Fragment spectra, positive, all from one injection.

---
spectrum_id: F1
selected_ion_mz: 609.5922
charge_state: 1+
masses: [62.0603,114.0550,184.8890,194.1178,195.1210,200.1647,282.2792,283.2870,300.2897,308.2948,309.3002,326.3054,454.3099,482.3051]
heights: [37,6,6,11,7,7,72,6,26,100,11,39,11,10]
ann: ["C2H8NO+","C5H8NO2+",null,"C11H16NO2+",null,"C11H22NO2+","C18H36NO+",null,"C18H38NO2+","C20H38NO+",null,"C20H40NO2+",null,null]
-> Best ion formula, uncertain: C38H77N2O3+. This ion alone may not settle the call. Confidence 0.67. It comes off at 12.1 min.

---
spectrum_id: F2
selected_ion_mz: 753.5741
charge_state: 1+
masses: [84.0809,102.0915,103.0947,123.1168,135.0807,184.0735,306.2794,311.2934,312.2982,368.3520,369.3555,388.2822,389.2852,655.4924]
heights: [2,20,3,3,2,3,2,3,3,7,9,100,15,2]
ann: [null,"C5H12NO+",null,null,null,null,null,null,null,"C23H46NO2+",null,"C22H39NNaO3+",null,null]
-> Best ion formula, uncertain: C44H78N2NaO6+. This ion alone may not settle the call. Confidence 0.84. It comes off at 7.8 min.

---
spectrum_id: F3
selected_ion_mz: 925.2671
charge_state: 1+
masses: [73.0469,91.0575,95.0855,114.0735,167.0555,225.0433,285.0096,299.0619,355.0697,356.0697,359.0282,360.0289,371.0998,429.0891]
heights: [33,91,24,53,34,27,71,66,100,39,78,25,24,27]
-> Likely siloxane background ion. Confidence 0.95. It comes off at 10.8 min.

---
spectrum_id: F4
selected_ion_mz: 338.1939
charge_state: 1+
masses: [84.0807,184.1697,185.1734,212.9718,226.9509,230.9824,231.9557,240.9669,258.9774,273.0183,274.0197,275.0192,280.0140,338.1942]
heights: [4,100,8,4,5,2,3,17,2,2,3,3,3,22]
ann: [null,"C11H22NO+",null,null,null,null,null,null,null,null,null,null,null,"C16H29NNaO5+ (precursor)"]
-> Best ion formula, uncertain: C16H29NNaO5+. This ion alone may not settle the call. Confidence 0.71. It comes off at 0.7 min.

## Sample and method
Organism or sample type: Alternaria
Mass spectrometer: Q Exactive
Run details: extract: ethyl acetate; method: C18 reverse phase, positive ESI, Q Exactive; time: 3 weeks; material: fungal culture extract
Project: Chemical and Genetic Fungal Diversity
Keywords: LCMS, ALTERNARIA
Accession: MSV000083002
